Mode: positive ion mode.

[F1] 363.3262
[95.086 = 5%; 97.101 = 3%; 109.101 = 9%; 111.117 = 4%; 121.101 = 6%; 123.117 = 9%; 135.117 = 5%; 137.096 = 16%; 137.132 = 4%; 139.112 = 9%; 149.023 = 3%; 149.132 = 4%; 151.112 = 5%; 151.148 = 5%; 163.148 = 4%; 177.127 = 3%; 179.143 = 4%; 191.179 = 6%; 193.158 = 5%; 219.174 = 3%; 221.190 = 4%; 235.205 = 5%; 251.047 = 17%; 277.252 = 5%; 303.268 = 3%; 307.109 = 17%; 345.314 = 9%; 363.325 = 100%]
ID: Tentative composition C24H43O2+. Estimated probability 0.81. RT 20.5 min.
Peak assignments: 363.325 C24H43O2+ (precursor); 345.314 C24H41O+ loss of H2O; 303.268 C21H35O+ loss of C3H8O; 277.252 C19H33O+ loss of C5H10O; 235.205 C16H27O+ loss of C8H16O; 221.190 C15H25O+ loss of C9H18O; 219.174 C15H23O+ loss of C9H20O; 193.158 C13H21O+ loss of C11H22O; 191.179 C14H23+ loss of C10H20O2; 179.143 C12H19O+ loss of C12H24O; 177.127 C12H17O+ loss of C12H26O; 163.148 C12H19+; 151.148 C11H19+; 151.112 C10H15O+; 149.132 C11H17+; 139.112 C9H15O+; 137.132 C10H17+; 137.096 C9H13O+; 135.117 C10H15+; 123.117 C9H15+; 121.101 C9H13+; 111.117 C8H15+; 109.101 C8H13+; 97.101 C7H13+; 95.086 C7H11+

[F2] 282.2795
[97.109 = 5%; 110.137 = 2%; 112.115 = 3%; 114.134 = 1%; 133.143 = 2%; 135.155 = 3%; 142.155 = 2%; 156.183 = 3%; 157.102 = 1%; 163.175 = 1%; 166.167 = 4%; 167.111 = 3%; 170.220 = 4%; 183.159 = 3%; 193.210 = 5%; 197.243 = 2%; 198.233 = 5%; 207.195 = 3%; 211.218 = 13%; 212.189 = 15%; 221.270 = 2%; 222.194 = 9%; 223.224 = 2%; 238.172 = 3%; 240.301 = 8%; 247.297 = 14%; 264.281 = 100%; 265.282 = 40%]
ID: Tentative composition C18H36NO+. Much of the strong signal is not assigned to this ion. RT 20.5 min.

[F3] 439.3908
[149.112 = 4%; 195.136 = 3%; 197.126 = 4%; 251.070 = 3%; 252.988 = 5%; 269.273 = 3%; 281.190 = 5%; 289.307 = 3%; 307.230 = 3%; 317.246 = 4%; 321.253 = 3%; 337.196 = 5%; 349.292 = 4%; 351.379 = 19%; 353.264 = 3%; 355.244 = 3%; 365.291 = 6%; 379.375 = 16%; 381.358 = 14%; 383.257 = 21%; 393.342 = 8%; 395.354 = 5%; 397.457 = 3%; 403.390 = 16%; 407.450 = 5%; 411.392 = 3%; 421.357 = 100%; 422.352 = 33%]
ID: Formula candidates: C26H51N2O3+ (score 0.22, explains 47%). RT 20.6 min.

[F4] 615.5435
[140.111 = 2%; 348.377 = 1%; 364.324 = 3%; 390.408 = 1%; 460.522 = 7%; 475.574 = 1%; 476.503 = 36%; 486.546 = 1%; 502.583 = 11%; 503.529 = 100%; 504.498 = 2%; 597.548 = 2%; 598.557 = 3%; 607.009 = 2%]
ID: Reads as inorganic or metal-containing ion. Estimated probability 0.80. RT 20.6 min.

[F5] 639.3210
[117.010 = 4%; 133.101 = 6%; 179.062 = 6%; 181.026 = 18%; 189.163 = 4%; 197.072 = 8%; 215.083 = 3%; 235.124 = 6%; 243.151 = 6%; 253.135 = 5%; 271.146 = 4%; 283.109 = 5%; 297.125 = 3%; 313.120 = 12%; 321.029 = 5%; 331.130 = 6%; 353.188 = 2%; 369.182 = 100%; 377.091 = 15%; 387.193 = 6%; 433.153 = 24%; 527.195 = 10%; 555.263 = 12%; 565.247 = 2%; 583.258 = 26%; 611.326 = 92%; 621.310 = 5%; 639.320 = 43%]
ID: Mass differences fit CO to 611.326, C4H8 to 583.258. Fragments with one fitting formula: 133.101 C10H13+. RT 20.6 min.

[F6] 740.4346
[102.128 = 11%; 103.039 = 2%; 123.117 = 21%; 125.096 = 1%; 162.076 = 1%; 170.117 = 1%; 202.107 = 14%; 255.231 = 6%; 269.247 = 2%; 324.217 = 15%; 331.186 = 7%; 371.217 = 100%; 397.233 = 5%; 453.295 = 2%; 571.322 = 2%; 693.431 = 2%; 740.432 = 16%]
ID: Formula candidates: C40H63NNaO10+ (score 0.23, explains 100%). Fragments with one fitting formula: 123.117 C9H15+, 102.128 C6H16N+. RT 20.7 min.

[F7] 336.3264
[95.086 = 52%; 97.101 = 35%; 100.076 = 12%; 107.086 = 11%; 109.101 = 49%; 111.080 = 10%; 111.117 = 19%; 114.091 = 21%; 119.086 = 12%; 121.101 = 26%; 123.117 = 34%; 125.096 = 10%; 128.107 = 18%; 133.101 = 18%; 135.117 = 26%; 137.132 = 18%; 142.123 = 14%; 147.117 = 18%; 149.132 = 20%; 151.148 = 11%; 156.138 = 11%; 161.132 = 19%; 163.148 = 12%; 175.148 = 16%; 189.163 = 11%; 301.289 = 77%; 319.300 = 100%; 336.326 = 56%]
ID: A weak lead: FA 22:2 amide, C22H41NO, [M+H]+. Estimated probability 0.80. RT 20.7 min.
Peak assignments: 336.326 C22H42NO+ (precursor); 319.300 C22H39O+ loss of NH3; 301.289 C22H37+ loss of H2O + NH3; 175.148 C13H19+ loss of C9H23NO; 163.148 C12H19+ loss of C10H23NO; 161.132 C12H17+ loss of C10H25NO; 156.138 C9H18NO+ loss of C13H24; 151.148 C11H19+ loss of C11H23NO; 149.132 C11H17+ loss of C11H25NO; 147.117 C11H15+ loss of C11H27NO; 142.123 C8H16NO+ loss of C14H26; 137.132 C10H17+ loss of C12H25NO; 135.117 C10H15+; 133.101 C10H13+; 128.107 C7H14NO+; 125.096 C8H13O+; 123.117 C9H15+; 121.101 C9H13+; 119.086 C9H11+; 114.091 C6H12NO+; 111.117 C8H15+; 111.080 C7H11O+; 109.101 C8H13+; 107.086 C8H11+; 100.076 C5H10NO+; 97.101 C7H13+; 95.086 C7H11+

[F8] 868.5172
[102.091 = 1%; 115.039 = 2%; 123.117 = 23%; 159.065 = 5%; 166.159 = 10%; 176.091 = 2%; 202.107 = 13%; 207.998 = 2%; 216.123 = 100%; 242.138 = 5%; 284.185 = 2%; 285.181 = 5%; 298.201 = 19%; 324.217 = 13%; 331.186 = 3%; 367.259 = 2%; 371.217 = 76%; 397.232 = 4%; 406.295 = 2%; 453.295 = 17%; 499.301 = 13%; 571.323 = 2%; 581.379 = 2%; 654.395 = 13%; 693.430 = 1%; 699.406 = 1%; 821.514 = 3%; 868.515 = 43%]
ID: Fragments with one fitting formula: 166.159 C11H20N+, 123.117 C9H15+. RT 20.7 min.

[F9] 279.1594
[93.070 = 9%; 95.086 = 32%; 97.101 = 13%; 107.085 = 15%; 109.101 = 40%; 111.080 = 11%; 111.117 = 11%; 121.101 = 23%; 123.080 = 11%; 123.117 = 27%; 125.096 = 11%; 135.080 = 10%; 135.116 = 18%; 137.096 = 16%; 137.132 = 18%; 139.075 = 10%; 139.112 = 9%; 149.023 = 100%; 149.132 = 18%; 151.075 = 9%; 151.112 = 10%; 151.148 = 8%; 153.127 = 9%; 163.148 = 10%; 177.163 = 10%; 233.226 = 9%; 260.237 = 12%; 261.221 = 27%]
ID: C16H23O4+; most likely C16H22O4 as [M+H]+. No structure assigned. Likely class: Benzene and substituted derivatives. Estimated probability 0.96. RT 20.8 min.
Chance of each structure for C16H22O4 [M+H]+: 20% Dibutyl phthalate, CCCCOC(=O)c1ccccc1C(=O)OCCCC; 11% Diisobutyl phthalate, CC(C)COC(=O)c1ccccc1C(=O)OCC(C)C; 6% MEHP, CCCCC(CC)COC(=O)c1ccccc1C(=O)O; 4% Octyl hydrogen phthalate, CCCCCCCCOC(=O)c1ccccc1C(=O)O; 59% other
Peak assignments: 177.163 C13H21+ loss of C3H2O4; 163.148 C12H19+ loss of C4H4O4; 153.127 C10H17O+ loss of C6H6O3; 151.148 C11H19+ loss of C5H4O4; 151.112 C10H15O+ loss of C6H8O3; 151.075 C9H11O2+ loss of C7H12O2; 149.132 C11H17+ loss of C5H6O4; 149.023 C8H5O3+ loss of C8H18O; 139.112 C9H15O+ loss of C7H8O3; 139.075 C8H11O2+ loss of C8H12O2; 137.132 C10H17+ loss of C6H6O4; 137.096 C9H13O+ loss of C7H10O3; 135.116 C10H15+ loss of C6H8O4; 135.080 C9H11O+ loss of C7H12O3; 125.096 C8H13O+ loss of C8H10O3; 123.117 C9H15+ loss of C7H8O4; 123.080 C8H11O+ loss of C8H12O3; 121.101 C9H13+ loss of C7H10O4; 111.117 C8H15+ loss of C8H8O4; 111.080 C7H11O+ loss of C9H12O3; 109.101 C8H13+ loss of C8H10O4; 107.085 C8H11+ loss of C8H12O4; 97.101 C7H13+ loss of C9H10O4; 95.086 C7H11+ loss of C9H12O4; 93.070 C7H9+ loss of C9H14O4

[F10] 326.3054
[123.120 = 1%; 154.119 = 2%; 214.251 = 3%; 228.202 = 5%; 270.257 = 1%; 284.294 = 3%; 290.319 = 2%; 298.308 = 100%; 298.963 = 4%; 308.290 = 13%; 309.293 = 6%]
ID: Tentative composition C20H40NO2+. A better scan would help confirm this. RT 20.8 min.

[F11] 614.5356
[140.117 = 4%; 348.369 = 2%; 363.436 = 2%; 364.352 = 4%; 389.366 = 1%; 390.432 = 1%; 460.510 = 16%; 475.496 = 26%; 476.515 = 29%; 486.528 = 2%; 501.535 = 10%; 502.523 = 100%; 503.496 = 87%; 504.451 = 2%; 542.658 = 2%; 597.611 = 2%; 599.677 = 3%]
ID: Reads as inorganic or metal-containing ion. Estimated probability 0.80. RT 20.9 min.

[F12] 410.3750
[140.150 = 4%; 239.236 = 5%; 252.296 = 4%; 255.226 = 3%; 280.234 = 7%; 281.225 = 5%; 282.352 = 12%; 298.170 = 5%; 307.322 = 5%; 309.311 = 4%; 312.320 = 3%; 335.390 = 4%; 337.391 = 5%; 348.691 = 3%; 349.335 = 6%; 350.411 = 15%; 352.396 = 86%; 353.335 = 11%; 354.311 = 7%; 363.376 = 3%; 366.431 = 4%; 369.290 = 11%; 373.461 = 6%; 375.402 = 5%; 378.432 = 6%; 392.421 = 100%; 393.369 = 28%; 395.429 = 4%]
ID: Tentative composition C24H48N3O2+. A better scan would help confirm this. Much of the strong signal is not assigned to this ion. RT 21.1 min.

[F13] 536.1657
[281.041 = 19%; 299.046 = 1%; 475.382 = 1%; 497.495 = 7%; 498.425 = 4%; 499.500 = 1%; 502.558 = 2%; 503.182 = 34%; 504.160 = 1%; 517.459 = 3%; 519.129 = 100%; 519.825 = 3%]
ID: Reads as siloxane background ion. A better scan would help confirm this. Estimated probability 0.93. RT 21.1 min.

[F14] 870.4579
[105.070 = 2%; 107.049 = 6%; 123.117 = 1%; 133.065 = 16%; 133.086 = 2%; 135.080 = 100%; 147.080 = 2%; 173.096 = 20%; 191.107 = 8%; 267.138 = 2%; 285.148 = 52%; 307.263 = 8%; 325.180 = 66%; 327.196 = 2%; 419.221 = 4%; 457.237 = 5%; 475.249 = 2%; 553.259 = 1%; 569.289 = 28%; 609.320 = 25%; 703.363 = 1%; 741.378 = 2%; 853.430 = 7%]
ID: C54H64NO9+; most likely C54H60O9 as [M+NH4]+. No structure assigned. Estimated probability 0.82. RT 21.2 min.
Chance of each structure for C54H60O9 [M+NH4]+: 16% CC1(C)c2ccc(cc2)OCC(O)COc2ccc(cc2)C(C)(C)c2ccc(cc2)OCC(O)COc2ccc(cc2)C(C)(C)c2ccc(cc2)OCC(O)COc2ccc1cc2; 6% CC(C)(c1ccc(O)cc1)c1ccc(OCC(O)COc2ccc(C(C)(C)c3ccc(OCC(O)COc4ccc(C(C)(C)c5ccc(OCC6CO6)cc5)cc4)cc3)cc2)cc1 (in silico); 3% C=C(C)c1ccccc1OCC(O)COc1ccc(C(C)(C)c2ccc(OCC(O)COc3ccc(C(C)(C)c4ccc(OCC(O)COc5ccccc5)cc4)cc3)cc2)cc1 (in silico); 75% other
Peak assignments: 853.430 C54H61O9+ loss of NH3; 609.320 C39H45O6+; 569.289 C36H41O6+; 457.237 C30H33O4+; 419.221 C27H31O4+; 325.180 C21H25O3+; 307.263 C20H35O2+; 285.148 C18H21O3+; 191.107 C12H15O2+; 173.096 C12H13O+; 135.080 C9H11O+; 133.065 C9H9O+; 107.049 C7H7O+

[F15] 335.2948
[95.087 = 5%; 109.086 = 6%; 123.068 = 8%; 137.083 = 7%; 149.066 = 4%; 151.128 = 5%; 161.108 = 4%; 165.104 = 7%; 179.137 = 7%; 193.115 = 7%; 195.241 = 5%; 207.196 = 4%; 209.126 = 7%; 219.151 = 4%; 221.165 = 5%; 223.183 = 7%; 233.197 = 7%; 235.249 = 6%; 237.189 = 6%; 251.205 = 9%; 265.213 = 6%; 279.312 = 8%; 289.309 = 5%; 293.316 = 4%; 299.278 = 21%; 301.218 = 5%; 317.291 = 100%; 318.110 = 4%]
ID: Tentative composition C22H39O2+. A better scan would help confirm this. Much of the strong signal is not assigned to this ion. RT 21.2 min.

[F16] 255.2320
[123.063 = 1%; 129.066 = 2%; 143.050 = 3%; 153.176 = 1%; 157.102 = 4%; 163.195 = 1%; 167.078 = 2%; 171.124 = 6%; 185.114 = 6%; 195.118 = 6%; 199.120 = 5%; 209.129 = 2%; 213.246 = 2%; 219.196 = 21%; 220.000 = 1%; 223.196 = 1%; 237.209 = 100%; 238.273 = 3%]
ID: Composition C16H31O2+; not identified further. A better scan would help confirm this. Much of the strong signal is not assigned to this ion. RT 21.4 min.

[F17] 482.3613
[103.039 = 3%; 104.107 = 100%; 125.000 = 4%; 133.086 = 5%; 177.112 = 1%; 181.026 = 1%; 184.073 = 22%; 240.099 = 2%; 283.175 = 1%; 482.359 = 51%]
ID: Probably LPC O-16:0, C24H52NO6P, as [M+H]+. Estimated probability 0.83. RT 21.4 min.
Peak assignments: 482.359 C24H53NO6P+ (precursor); 184.073 C5H15NO4P+; 125.000 C2H6O4P+; 104.107 C5H14NO+

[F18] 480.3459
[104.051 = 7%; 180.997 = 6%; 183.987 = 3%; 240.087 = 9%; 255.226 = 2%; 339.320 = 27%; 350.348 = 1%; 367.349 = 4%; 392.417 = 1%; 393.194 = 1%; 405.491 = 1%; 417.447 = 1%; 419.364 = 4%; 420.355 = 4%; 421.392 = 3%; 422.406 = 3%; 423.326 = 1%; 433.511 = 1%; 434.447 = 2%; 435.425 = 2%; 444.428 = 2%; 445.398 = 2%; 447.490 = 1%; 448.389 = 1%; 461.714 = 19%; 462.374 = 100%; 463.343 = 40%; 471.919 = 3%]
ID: Tentative composition C24H51NO6P+. RT 21.4 min.

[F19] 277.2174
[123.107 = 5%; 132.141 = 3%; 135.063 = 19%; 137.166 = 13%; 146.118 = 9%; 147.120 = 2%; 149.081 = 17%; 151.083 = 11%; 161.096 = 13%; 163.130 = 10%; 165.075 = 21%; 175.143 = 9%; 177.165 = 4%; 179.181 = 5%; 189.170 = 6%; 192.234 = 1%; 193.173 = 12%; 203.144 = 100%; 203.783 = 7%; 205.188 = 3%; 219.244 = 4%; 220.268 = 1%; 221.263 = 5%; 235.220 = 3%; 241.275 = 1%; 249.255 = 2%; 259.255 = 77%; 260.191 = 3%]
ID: Composition C18H29O2+; not identified further. A better scan would help confirm this. Much of the strong signal is not assigned to this ion. RT 21.5 min.

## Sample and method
Organism: Homo sapiens
Instrument: LTQ Orbitrap Velos
Study design: Lipidomics of primary human lung fibroblasts infected with recombinant MERS coronavirus (icMERS-CoV) or mock-infected, sampled over a 0 to 48 h time course. The design aims to capture host lipid responses to infection.
Material: primary lung fibroblasts
Method: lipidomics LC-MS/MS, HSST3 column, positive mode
Time: 36 h
Treatment: icMERS-CoV infection
Study: Primary human fibroblasts Lipidome response to an icMERS coronavirus (GNPS)
Tags: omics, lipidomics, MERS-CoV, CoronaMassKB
